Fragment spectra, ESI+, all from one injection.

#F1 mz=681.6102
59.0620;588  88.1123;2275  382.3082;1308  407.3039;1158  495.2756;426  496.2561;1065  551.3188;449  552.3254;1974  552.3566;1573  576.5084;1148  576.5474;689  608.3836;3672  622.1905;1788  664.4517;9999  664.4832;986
Ion formula probably C41H81N2O5+. Another ion of the same compound would help confirm this. RT = 8.5 min

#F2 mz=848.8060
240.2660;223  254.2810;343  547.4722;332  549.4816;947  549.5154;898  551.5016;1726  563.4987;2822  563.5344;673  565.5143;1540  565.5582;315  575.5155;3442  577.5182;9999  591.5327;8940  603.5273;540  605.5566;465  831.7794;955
Likely formula C54H102O5 ([M+NH4]+, ion C54H106NO5+). This scan alone may not settle the call. (p = 0.79). RT = 11.1 min.
Peak formulas, by exact mass: 831.7794 C54H103O5+ (NH3 lost); 591.5327 C38H71O4+; 577.5182 C37H69O4+; 551.5016 C35H67O4+

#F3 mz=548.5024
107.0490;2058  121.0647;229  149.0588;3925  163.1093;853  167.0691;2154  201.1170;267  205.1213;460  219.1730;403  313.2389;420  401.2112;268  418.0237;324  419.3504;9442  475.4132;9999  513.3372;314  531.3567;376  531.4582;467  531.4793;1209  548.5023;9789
Likely Irganox 1076, CCCCCCCCCCCCCCCCCCOC(=O)CCc1cc(C(C)(C)C)c(O)c(C(C)(C)C)c1 or a close isomer (C35H62O3, [M+NH4]+). (p = 0.87). RT = 8.7 min.
Structure candidates for C35H62O3 [M+NH4]+, most likely first: 0.38 Irganox 1076, CCCCCCCCCCCCCCCCCCOC(=O)CCc1cc(C(C)(C)C)c(O)c(C(C)(C)C)c1; 0.03 octadecyl 3-(2,3-ditert-butyl-4-hydroxyphenyl)propanoate, CCCCCCCCCCCCCCCCCCOC(=O)CCc1ccc(O)c(C(C)(C)C)c1C(C)(C)C; 0.59 none of these
Peak formulas, by exact mass: 548.5023 C35H66NO3+ (precursor); 475.4132 C31H55O3+ (C4H11N lost); 419.3504 C27H47O3+; 219.1730 C15H23O+; 205.1213 C13H17O2+; 167.0691 C9H11O3+; 149.0588 C9H9O2+; 107.0490 C7H7O+

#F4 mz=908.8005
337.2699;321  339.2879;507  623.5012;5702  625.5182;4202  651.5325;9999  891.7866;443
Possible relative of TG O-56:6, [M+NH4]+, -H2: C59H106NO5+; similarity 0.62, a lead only. RT = 10.8 min

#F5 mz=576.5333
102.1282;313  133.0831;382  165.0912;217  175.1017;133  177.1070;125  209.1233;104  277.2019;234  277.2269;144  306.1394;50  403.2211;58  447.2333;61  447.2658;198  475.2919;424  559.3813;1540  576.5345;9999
By mass alone: 165.0912 C10H13O2+, 102.1282 C6H16N+. RT = 8.3 min

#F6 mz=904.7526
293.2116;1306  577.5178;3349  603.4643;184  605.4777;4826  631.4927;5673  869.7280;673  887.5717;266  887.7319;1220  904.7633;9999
Ion formula probably C55H102NO8+. RT = 9.0 min.
Peak formulas, by exact mass: 904.7633 C55H102NO8+ (precursor); 887.7319 C55H99O8+ (NH3 lost); 631.4927 C39H67O6+; 605.4777 C37H65O6+; 577.5178 C37H69O4+; 293.2116 C18H29O3+

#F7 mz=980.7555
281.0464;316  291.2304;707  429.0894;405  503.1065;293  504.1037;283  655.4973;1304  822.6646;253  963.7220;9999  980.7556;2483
Ion formula probably C58H103NNaO9+. Another ion of the same compound would help confirm this. (p = 0.51). RT = 9.7 min.
Peak formulas, by exact mass: 980.7556 C58H103NNaO9+ (precursor); 963.7220 C58H100NaO9+ (NH3 lost)

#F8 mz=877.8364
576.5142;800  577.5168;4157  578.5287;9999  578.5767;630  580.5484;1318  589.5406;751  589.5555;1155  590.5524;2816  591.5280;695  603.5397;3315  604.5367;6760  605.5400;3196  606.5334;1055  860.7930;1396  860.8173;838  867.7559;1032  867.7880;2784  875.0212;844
Ion formula probably C56H110NO5+. The selected precursor is its M+1 isotope peak. RT = 11.0 min

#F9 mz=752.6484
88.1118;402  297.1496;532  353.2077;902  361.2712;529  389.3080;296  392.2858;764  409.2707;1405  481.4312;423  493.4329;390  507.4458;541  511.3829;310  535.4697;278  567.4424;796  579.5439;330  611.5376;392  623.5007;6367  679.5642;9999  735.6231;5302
Tentative formulas, best first: C44H86N3O6+ (83% of fragment height). Precursor loses NH3 to 735.6231. RT = 9.6 min

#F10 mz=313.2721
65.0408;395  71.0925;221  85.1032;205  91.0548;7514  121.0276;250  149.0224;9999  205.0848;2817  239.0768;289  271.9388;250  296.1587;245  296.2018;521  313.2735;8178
Ion formula probably C19H37O3+. This scan alone may not settle the call. RT = 8.4 min

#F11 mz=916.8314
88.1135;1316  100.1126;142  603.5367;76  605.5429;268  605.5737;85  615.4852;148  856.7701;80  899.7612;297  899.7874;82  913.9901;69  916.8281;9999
The ion is C58H110NO6+. This scan alone may not settle the call. RT = 10.3 min

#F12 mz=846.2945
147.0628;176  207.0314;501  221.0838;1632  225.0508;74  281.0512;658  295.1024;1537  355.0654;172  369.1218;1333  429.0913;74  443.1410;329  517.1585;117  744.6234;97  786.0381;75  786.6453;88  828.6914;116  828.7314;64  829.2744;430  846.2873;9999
Likely siloxane background ion. (p = 0.95). RT = 9.5 min

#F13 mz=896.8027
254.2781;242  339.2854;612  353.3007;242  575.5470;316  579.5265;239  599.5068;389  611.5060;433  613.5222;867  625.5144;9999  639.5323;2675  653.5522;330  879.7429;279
Ion formula probably C58H106NO5+. This scan alone may not settle the call. RT = 10.8 min

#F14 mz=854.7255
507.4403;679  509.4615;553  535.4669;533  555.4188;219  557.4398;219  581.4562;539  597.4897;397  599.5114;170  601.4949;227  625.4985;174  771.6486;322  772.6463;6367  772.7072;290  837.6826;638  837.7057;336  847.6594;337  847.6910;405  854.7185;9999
Ion formula probably C54H96NO6+. This scan alone may not settle the call. (p = 0.88). RT = 9.8 min.
Peak formulas, by exact mass: 854.7185 C54H96NO6+ (precursor); 772.6463 C48H86NO6+ (C6H10 lost); 771.6486 C49H87O6+ (C5H9N lost); 597.4897 C39H65O4+; 581.4562 C38H61O4+; 507.4403 C32H59O4+

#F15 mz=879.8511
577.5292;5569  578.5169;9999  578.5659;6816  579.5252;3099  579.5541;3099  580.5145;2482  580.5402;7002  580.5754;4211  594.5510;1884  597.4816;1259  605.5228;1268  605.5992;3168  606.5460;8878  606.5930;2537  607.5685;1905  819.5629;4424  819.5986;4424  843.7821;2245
Ion formula probably C55H111N2O5+. Another ion of the same compound would help confirm this. RT = 11.2 min

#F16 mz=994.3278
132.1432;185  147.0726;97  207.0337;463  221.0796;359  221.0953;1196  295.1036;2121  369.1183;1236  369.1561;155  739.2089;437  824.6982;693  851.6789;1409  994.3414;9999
Likely siloxane background ion. This scan alone may not settle the call. (p = 0.93). RT = 10.0 min

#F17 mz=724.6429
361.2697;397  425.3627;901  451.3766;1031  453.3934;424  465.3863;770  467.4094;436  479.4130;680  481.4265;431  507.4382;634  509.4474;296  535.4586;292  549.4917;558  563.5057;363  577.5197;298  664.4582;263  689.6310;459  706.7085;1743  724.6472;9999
The ion is C44H86NO6+. RT = 9.4 min

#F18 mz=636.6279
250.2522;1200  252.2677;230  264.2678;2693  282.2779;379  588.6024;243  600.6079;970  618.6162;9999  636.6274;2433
Tentatively the lipid Cer 41:1;O2 (C41H81NO3, [M+H]+). (p = 0.55). RT = 8.8 min.
Peak formulas, by exact mass: 636.6274 C41H82NO3+ (precursor); 618.6162 C41H80NO2+ (H2O lost); 600.6079 C41H78NO+ (2 H2O lost); 264.2678 C18H34N+; 250.2522 C17H32N+

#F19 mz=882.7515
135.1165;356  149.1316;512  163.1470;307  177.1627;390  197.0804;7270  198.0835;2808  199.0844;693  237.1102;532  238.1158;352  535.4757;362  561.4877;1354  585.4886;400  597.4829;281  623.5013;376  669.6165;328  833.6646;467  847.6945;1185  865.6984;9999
The ion is C56H100NO6+. This scan alone may not settle the call. RT = 10.0 min

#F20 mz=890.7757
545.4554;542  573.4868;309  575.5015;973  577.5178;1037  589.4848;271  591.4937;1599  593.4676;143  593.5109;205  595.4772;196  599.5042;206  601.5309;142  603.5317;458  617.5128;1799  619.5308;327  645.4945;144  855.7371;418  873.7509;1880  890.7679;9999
Precursor loses NH3 to 873.7509, H2O + NH3 to 855.7371. RT = 9.7 min

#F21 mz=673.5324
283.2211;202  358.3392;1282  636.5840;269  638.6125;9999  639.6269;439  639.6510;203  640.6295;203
Likely inorganic or metal-containing ion. (p = 0.80). RT = 9.3 min

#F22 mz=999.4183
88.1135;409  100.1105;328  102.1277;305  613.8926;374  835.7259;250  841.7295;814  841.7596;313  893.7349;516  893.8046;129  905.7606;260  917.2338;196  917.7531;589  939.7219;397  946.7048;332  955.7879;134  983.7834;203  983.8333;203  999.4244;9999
By mass alone: 102.1277 C6H16N+. RT = 10.5 min

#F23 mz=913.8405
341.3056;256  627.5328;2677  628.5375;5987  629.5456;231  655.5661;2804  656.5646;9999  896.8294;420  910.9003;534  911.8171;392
Ion formula probably C59H110NO5+. The selected precursor is its M+1 isotope peak. RT = 11.1 min

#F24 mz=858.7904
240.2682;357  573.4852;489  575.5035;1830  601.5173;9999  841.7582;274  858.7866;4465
Ion formula probably C55H104NO5+. RT = 10.8 min.
Peak formulas, by exact mass: 858.7866 C55H104NO5+ (precursor); 601.5173 C39H69O4+; 575.5035 C37H67O4+; 573.4852 C37H65O4+

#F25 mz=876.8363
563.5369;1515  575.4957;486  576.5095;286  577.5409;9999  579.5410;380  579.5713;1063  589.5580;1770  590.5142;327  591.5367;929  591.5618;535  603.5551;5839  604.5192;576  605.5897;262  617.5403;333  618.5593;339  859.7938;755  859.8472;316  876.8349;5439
Ion formula probably C56H110NO5+. (p = 0.81). RT = 11.1 min.
Peak formulas, by exact mass: 876.8349 C56H110NO5+ (precursor); 603.5551 C39H73NO3+•; 591.5367 C38H71O4+; 579.5713 C38H75O3+; 563.5369 C37H71O3+

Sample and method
Source: Homo sapiens
Material: plasma
Dataset: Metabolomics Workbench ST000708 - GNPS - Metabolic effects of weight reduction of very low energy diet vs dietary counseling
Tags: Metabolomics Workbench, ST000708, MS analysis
